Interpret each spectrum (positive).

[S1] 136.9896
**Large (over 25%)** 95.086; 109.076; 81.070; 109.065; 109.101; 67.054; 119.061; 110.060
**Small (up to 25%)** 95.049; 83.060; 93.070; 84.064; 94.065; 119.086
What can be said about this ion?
Unknown. Elutes at 2.2 min.

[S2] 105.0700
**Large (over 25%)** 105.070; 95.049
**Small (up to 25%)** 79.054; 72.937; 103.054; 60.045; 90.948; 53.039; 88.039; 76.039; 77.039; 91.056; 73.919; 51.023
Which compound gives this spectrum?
Ion formula C8H9+; adduct and structure open. A better scan would help confirm this. Elutes at 2.1 min.

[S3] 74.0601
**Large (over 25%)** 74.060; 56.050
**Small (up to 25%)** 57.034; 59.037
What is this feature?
C3H8NO+; most likely C3H7NO as [M+H]+. No structure assigned. Elutes at 2.1 min.
Ranked candidates for C3H7NO [M+H]+: 2-methylaziridin-2-ol, CC1(O)CN1: 28%; Acetone oxime, CC(C)=NO: 13%; 2-aminoprop-2-en-1-ol, C=C(N)CO: 10%; not listed: 49%
Annotated peaks: 56.050 = C3H6N+ (loss of H2O); 57.034 = C3H5O+ (loss of NH3); 74.060 = C3H8NO+ (precursor)

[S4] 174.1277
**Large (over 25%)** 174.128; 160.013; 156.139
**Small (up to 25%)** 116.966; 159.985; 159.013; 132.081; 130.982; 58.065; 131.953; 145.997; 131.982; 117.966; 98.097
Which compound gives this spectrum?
Ion formula C12H16N+; adduct and structure open. A better scan would help confirm this. Elutes at 2.2 min.

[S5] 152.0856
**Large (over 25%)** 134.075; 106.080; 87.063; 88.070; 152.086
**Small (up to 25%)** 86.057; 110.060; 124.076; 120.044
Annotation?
Neutral losses: H2O to 134.075, CH2O2 to 106.080, CH2O2 + H2O to 88.070. Elutes at 2.0 min.

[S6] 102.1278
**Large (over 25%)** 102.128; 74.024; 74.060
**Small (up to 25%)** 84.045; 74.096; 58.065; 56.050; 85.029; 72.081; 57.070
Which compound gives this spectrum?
C6H16N+; most likely C6H15N as [M+H]+. No structure assigned. Elutes at 2.2 min.

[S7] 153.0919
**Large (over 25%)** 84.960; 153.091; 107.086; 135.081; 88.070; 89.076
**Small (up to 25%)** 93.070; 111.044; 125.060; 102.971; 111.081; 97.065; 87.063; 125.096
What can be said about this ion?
Ion formula C9H13O2+; adduct and structure open. Elutes at 2.1 min.

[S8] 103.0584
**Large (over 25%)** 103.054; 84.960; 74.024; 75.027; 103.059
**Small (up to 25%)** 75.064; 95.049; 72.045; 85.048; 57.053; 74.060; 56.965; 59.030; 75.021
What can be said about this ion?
Ion formula C4H8NO2+; adduct and structure open. What was isolated is the M+1 isotope of that ion. Elutes at 2.1 min.

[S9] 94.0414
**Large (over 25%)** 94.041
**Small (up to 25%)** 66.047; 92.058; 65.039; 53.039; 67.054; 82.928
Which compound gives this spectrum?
Neutral losses: CO to 66.047. Small ions: 65.039 C5H5+, 53.039 C4H5+. Elutes at 2.0 min.

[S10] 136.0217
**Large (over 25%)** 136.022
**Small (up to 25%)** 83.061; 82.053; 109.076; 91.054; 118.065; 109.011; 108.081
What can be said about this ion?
Tentative composition C7H6NS+. Elutes at 2.1 min.

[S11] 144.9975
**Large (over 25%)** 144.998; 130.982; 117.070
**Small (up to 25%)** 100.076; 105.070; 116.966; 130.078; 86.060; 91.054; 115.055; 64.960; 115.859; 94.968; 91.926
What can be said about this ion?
Reads as inorganic or metal-containing ion. Elutes at 2.1 min.

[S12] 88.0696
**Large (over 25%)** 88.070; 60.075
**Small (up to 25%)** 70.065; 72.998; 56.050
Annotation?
Neutral losses: CO to 60.075. Elutes at 1.9 min.

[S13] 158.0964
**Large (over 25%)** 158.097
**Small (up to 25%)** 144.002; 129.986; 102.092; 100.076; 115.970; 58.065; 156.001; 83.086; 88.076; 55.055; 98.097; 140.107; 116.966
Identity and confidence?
Small ions: 55.055 C4H7+. Elutes at 2.0 min.

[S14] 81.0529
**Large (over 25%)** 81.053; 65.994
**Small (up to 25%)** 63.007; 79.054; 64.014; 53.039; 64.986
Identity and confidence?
Tentative composition C5H6N+. What was isolated is the M+1 isotope of that ion. Elutes at 2.1 min.

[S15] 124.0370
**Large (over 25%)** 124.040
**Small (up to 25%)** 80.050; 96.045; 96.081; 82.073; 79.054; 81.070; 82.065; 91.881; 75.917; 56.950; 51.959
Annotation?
Ion formula C4H7NNaO2+; adduct and structure open. This ion alone may not settle the call. Elutes at 1.9 min.

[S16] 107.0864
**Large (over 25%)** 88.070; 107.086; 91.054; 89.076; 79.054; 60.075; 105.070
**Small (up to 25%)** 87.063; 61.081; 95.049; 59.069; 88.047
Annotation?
Neutral losses: C2H4 to 79.054. Small ions: 105.070 C8H9+, 91.054 C7H7+, 79.054 C6H7+. Elutes at 2.0 min.

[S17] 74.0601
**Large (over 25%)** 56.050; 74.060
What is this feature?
C3H8NO+; most likely C3H7NO as [M+H]+. No structure assigned. Elutes at 1.9 min.
Ranked candidates for C3H7NO [M+H]+: Aminoacetone, CC(=O)CN: 24%; Acetone oxime, CC(C)=NO: 6%; N-Methylacetamide, CNC(C)=O: 3%; 3-Aminopropanal, NCCC=O: 3%; not listed: 64%
Annotated peaks: 56.050 = C3H6N+ (loss of H2O); 74.060 = C3H8NO+ (precursor)

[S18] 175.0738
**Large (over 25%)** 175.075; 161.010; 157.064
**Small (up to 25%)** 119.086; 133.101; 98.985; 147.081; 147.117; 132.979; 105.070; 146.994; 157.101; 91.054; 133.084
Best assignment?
C11H11O2+; most likely C11H10O2 as [M+H]+. No structure assigned. Elutes at 1.9 min.

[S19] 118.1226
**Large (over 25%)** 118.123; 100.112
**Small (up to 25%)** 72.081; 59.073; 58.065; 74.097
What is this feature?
Likely N,N-Diethylethanolamine, CCN(CC)CCO (C6H15NO, [M+H]+). Elutes at 2.1 min.
Ranked candidates for C6H15NO [M+H]+: N,N-Diethylethanolamine, CCN(CC)CCO: 83%; not listed: 17%
Annotated peaks: 58.065 = C3H8N+ (loss of C3H8O); 72.081 = C4H10N+ (loss of C2H6O); 74.097 = C4H12N+ (loss of C2H4O); 100.112 = C6H14N+ (loss of H2O); 118.123 = C6H16NO+ (precursor)

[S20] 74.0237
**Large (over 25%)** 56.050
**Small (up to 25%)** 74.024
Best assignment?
Ion formula C2H4NO2+; adduct and structure open. Possibly formed in the source. Elutes at 1.9 min.

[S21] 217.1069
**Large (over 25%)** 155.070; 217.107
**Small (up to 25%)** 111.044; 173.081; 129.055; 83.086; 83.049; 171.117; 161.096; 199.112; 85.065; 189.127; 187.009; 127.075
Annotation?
C10H17O5+; most likely C10H16O5 as [M+H]+. No structure assigned. Elutes at 2.0 min.
Ranked candidates: Lactone G (AA-DEG), O=C1CCCCC(=O)OCCOCCO1 as [M+H]+: 21%; bis(2-hydroxyethyl) hexanedioate, O=C(CCCCC(=O)OCCO)OCCO as [M+H-H2O]+: 6%; not listed: 73%
Annotated peaks: 83.049 = C5H7O+ (loss of C5H10O4); 83.086 = C6H11+ (loss of C4H6O5); 85.065 = C5H9O+ (loss of C5H8O4); 111.044 = C6H7O2+ (loss of C4H10O3); 127.075 = C7H11O2+ (loss of C3H6O3); 129.055 = C6H9O3+ (loss of C4H8O2); 155.070 = C8H11O3+ (loss of C2H6O2); 173.081 = C8H13O4+ (loss of C2H4O); 217.107 = C10H17O5+ (precursor)

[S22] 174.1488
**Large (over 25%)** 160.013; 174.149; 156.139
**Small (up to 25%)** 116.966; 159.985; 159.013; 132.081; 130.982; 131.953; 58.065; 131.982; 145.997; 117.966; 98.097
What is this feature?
Tentative composition C9H20NO2+. Elutes at 2.2 min.

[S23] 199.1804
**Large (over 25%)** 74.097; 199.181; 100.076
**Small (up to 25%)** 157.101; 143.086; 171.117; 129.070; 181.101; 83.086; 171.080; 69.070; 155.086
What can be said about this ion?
[M+H]+ of C11H22N2O; a weak lead is 3-cyclohexyl-1,1-diethylurea, CCN(CC)C(=O)NC1CCCCC1 or something close to it. Class: Organic carbonic acids and derivatives. Elutes at 2.1 min.
Ranked candidates for C11H22N2O [M+H]+: 3-cyclohexyl-1,1-diethylurea, CCN(CC)C(=O)NC1CCCCC1: 27%; not listed: 73%
Annotated peaks: 74.097 = C4H12N+ (loss of C7H11NO); 83.086 = C6H11+ (loss of C5H12N2O); 100.076 = C5H10NO+ (loss of C6H13N); 199.181 = C11H23N2O+ (precursor)

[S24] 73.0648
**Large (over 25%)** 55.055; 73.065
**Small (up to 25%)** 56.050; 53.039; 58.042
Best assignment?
C4H9O+; most likely C4H8O as [M+H]+. No structure assigned. Class: Organooxygen compounds. Elutes at 2.0 min.
Ranked candidates for C4H8O [M+H]+: Butanone, CCC(C)=O: 47%; 2-methylpropanal, CC(C)C=O: 11%; not listed: 42%
Annotated peaks: 55.055 = C4H7+ (loss of H2O); 73.065 = C4H9O+ (precursor)

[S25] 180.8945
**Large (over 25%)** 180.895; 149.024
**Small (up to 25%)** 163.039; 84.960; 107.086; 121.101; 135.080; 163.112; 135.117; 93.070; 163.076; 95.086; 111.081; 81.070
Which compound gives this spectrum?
Reads as inorganic or metal-containing ion. A better scan would help confirm this. Elutes at 1.9 min.

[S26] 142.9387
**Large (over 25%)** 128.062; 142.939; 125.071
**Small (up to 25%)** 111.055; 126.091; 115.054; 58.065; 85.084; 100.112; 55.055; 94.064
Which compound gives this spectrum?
Not annotated. Elutes at 1.9 min.

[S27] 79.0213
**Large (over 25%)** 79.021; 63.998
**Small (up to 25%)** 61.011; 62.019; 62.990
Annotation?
Best structure, with high confidence: Dimethyl sulfoxide, C[S+](C)[O-] (C2H6OS, [M+H]+). Elutes at 2.0 min.
Ranked candidates for C2H6OS [M+H]+: Dimethyl sulfoxide, C[S+](C)[O-]: 90%; not listed: 10%
Annotated peaks: 61.011 = C2H5S+ (loss of H2O); 79.021 = C2H7OS+ (precursor)

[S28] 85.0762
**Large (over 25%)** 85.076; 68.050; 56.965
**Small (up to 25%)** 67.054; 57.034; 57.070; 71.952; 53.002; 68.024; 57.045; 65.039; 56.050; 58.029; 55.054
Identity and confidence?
C4H9N2+; most likely C4H8N2 as [M+H]+. No structure assigned. Elutes at 2.1 min.

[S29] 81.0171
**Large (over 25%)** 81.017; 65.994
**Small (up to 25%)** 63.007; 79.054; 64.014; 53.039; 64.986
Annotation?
Neutral losses: H2O to 63.007. Elutes at 1.9 min.

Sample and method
Acquired on: Q Exactive HF
Preparation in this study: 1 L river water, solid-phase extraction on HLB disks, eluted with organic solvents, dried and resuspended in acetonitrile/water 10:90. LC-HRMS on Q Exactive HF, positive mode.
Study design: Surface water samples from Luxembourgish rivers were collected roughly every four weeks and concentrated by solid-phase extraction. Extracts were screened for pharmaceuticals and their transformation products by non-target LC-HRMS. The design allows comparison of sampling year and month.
Method: LC-HRMS Q Exactive HF, positive mode
Extract: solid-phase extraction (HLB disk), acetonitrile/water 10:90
Setting: river, Luxembourg monitoring
Material: river surface water
Data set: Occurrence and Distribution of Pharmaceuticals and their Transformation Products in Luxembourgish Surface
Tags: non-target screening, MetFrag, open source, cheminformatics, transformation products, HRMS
